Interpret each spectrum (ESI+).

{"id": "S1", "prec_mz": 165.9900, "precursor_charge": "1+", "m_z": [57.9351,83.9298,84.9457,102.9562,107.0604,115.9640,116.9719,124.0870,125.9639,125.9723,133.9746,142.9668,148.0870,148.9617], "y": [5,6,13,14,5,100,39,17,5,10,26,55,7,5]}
Reads as inorganic or metal-containing ion. Elutes at 8.9 min.

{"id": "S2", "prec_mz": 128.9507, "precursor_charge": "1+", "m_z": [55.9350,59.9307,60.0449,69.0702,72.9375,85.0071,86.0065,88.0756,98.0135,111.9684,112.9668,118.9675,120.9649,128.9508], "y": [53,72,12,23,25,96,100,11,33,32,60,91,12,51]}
Reads as inorganic or metal-containing ion. This scan alone may not settle the call. Elutes at 8.4 min.

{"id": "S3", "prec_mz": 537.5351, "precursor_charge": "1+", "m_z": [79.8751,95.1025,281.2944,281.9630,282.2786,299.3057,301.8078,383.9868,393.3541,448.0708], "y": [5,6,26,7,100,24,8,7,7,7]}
[M+H]+ of C34H68N2O2; a weak lead is N-[2-(hexadecanoylamino)ethyl]hexadecanamide, CCCCCCCCCCCCCCCC(=O)NCCNC(=O)CCCCCCCCCCCCCCC or something close to it. Elutes at 8.6 min.
Ranked candidates for C34H68N2O2 [M+H]+: N-[2-(hexadecanoylamino)ethyl]hexadecanamide, CCCCCCCCCCCCCCCC(=O)NCCNC(=O)CCCCCCCCCCCCCCC (41%) | 2-hexyl-N-[2-(2-hexyldecanoylamino)ethyl]decanamide, CCCCCCCCC(CCCCCC)C(=O)NCCNC(=O)C(CCCCCC)CCCCCCCC (4%) | none of these (55%)
Fragment ions: 281.2944 C18H37N2+ | 282.2786 C18H36NO+ | 299.3057 C18H39N2O+

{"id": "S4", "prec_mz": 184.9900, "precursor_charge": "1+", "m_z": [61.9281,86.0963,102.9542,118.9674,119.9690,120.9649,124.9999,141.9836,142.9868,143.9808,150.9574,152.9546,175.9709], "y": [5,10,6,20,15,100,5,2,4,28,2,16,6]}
Reads as inorganic or metal-containing ion. Elutes at 8.5 min.

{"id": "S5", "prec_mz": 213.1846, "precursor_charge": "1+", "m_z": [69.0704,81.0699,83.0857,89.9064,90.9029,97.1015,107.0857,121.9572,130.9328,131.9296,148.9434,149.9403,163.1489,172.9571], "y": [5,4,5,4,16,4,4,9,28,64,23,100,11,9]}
Tentative composition C13H25O2+. Much of the strong signal is not assigned to this ion. Elutes at 8.8 min.

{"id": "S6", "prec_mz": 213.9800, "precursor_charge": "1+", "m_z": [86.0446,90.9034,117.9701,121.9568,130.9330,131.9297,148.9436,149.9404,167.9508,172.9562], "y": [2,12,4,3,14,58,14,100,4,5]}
Reads as inorganic or metal-containing ion. Elutes at 8.7 min.

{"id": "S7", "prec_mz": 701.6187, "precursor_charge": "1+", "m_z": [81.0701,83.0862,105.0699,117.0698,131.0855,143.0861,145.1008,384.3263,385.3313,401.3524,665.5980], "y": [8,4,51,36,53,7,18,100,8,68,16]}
[M+H]+ of C44H80N2O4; a weak lead is CCCCCCC(O)CCCCCCCCCCC(=O)NCc1cccc(CNC(=O)CCCCCCCCCCC(O)CCCCCC)c1 or something close to it. Elutes at 8.9 min.
Ranked candidates for C44H80N2O4 [M+H]+: CCCCCCC(O)CCCCCCCCCCC(=O)NCc1cccc(CNC(=O)CCCCCCCCCCC(O)CCCCCC)c1 (52%) | none of these (48%)
Fragment ions: 81.0701 C6H9+ | 105.0699 C8H9+ | 117.0698 C9H9+ | 131.0855 C10H11+ | 143.0861 C11H11+ | 145.1008 C11H13+ | 384.3263 C26H42NO+ | 401.3524 C26H45N2O+ | 665.5980 C44H77N2O2+ loss of 2 H2O

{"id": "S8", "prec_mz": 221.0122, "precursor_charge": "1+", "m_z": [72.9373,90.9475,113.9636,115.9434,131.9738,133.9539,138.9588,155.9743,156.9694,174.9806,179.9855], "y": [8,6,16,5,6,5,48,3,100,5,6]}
Reads as inorganic or metal-containing ion. Elutes at 8.9 min.

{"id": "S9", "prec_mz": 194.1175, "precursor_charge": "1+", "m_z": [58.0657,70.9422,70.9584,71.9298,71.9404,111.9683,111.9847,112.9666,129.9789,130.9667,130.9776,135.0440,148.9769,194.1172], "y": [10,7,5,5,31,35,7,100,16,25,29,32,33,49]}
Tentative composition C11H16NO2+. Much of the strong signal is not assigned to this ion. Elutes at 8.7 min.

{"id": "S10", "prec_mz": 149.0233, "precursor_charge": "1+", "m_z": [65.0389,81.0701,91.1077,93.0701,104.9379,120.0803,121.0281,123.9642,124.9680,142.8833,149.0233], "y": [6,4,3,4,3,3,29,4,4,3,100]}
Tentative formulas, best first: C8H5O3+, score 0.78. Top candidate: [M+H]+ of C8H4O3. If C8H5O3+: peaks explained: 121.0281 C7H5O2+, 65.0389 C5H5+. Mass differences fit CO to 121.0281. Elutes at 8.5 min.

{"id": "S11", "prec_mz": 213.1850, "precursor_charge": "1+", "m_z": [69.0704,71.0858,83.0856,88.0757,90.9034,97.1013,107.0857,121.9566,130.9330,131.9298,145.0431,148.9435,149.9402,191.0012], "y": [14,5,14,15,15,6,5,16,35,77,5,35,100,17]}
Tentative composition C13H25O2+. Much of the strong signal is not assigned to this ion. Elutes at 8.3 min.

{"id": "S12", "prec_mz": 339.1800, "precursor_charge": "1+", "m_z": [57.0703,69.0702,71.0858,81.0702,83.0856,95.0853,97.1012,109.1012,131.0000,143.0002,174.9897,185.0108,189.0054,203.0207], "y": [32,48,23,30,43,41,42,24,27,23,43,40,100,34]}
Tentative composition C18H27O6+. This spectrum alone may not be enough to confirm it. Elutes at 8.3 min.
Ranked candidates for C18H26O6 [M+H]+: bis(3-hydroxy-2,2-dimethylpropyl) benzene-1,4-dicarboxylate, CC(C)(CO)COC(=O)c1ccc(C(=O)OCC(C)(C)CO)cc1 (16%) | bis(5-hydroxypentyl) benzene-1,4-dicarboxylate, O=C(OCCCCCO)c1ccc(C(=O)OCCCCCO)cc1 (10%) | none of these (74%)
Fragment ions: 57.0703 C4H9+ | 69.0702 C5H9+ | 71.0858 C5H11+ | 81.0702 C6H9+ | 83.0856 C6H11+ | 95.0853 C7H11+ | 97.1012 C7H13+ | 109.1012 C8H13+

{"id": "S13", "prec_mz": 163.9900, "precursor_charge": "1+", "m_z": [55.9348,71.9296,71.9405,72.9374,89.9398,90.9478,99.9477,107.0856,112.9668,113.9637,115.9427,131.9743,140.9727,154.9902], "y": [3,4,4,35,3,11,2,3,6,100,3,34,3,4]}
Reads as inorganic or metal-containing ion. Elutes at 8.4 min.

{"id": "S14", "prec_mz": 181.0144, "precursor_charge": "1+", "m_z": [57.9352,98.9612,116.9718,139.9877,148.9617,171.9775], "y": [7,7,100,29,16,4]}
Reads as inorganic or metal-containing ion. Elutes at 8.6 min.

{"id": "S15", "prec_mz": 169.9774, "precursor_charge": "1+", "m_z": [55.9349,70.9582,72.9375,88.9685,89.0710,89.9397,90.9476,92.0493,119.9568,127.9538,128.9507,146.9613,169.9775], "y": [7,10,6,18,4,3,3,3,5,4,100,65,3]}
Reads as inorganic or metal-containing ion. Elutes at 8.5 min.

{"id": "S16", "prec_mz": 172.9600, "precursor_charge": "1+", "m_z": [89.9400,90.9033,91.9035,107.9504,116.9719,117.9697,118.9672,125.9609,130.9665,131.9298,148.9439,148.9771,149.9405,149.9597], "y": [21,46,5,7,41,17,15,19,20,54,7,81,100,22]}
Reads as inorganic or metal-containing ion. Elutes at 8.5 min.

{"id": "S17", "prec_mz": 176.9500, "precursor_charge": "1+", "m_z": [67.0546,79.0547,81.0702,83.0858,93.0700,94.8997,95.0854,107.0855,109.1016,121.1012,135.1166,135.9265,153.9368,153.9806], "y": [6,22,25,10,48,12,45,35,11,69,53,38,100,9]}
Reads as inorganic or metal-containing ion. This scan alone may not settle the call. Elutes at 8.3 min.

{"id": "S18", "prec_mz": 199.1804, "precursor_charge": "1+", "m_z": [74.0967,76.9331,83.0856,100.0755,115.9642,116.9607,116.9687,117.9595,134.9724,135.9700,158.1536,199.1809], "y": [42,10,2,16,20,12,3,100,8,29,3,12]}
C11H23N2O+; most likely C11H22N2O as [M+H]+. No structure assigned. Much of the strong signal is not assigned to this ion. Elutes at 8.5 min.

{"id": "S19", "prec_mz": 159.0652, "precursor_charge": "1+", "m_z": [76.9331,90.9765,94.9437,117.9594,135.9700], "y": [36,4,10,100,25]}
Reads as inorganic or metal-containing ion. Elutes at 8.7 min.

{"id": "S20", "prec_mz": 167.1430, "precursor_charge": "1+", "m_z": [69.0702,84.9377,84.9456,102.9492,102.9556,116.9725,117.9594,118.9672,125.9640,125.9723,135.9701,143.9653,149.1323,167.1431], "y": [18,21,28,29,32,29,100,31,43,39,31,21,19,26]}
Tentative composition C11H19O+. Much of the strong signal is not assigned to this ion. Elutes at 8.9 min.

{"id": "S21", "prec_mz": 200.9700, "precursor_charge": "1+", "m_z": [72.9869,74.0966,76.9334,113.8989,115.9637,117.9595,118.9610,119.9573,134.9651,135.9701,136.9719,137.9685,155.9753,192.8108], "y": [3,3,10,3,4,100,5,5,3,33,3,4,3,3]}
Reads as inorganic or metal-containing ion. Elutes at 8.6 min.

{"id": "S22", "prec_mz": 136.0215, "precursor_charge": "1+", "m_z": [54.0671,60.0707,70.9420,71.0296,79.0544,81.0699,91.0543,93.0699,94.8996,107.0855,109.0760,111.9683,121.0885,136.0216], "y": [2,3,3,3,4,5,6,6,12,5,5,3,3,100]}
Reads as inorganic or metal-containing ion. This scan alone may not settle the call. Elutes at 8.5 min.

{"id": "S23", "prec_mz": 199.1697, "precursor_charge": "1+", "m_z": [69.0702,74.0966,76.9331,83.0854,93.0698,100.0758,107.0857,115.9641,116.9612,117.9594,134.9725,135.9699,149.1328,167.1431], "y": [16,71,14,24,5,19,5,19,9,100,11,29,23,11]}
C12H23O2+; most likely C12H22O2 as [M+H]+. No structure assigned. Much of the strong signal is not assigned to this ion. Elutes at 8.8 min.

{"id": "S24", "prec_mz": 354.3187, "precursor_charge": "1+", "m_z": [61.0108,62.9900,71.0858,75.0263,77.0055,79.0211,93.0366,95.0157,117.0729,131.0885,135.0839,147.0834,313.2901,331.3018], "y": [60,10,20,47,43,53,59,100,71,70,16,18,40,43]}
Low-mass fragments fit 71.0858 C5H11+. Elutes at 8.7 min.

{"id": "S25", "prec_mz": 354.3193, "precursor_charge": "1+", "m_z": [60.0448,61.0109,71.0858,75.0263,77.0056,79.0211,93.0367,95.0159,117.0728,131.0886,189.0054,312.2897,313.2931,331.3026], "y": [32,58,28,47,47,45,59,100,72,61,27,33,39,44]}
Low-mass fragments fit 71.0858 C5H11+, 60.0448 C2H6NO+. Elutes at 8.2 min.

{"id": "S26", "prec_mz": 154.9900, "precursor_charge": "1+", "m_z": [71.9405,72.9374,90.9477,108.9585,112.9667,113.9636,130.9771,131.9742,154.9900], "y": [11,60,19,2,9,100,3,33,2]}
Reads as inorganic or metal-containing ion. Elutes at 8.5 min.

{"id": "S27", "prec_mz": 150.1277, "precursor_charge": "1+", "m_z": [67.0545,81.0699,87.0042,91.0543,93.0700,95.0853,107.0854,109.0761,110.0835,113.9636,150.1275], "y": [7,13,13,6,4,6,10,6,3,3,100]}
Composition C10H16N+; not identified further. Elutes at 8.8 min.
Fragment ions: 67.0545 C5H7+ loss of C5H9N | 81.0699 C6H9+ loss of C4H7N | 91.0543 C7H7+ loss of C3H9N | 93.0700 C7H9+ loss of C3H7N | 95.0853 C7H11+ loss of C3H5N | 107.0854 C8H11+ loss of C2H5N | 150.1275 precursor

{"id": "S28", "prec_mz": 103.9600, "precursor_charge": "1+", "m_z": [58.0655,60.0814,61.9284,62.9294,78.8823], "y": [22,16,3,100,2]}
Reads as inorganic or metal-containing ion. This scan alone may not settle the call. Elutes at 8.7 min.

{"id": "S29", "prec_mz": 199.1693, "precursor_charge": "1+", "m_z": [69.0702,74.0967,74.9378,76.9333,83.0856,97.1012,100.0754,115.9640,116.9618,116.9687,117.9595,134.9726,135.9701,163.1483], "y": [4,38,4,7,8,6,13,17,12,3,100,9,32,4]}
C12H23O2+; most likely C12H22O2 as [M+H]+. No structure assigned. Much of the strong signal is not assigned to this ion. Elutes at 8.3 min.

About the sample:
Organism or sample type: Mus musculus
Acquired on: Q Exactive
Run details: extract: methanol-water (1:1); material: uterine cervix; sex: female; method: C18 reverse phase, positive ESI, Q Exactive
Dataset: ABX 3D Mouse Plates 17-21
Repository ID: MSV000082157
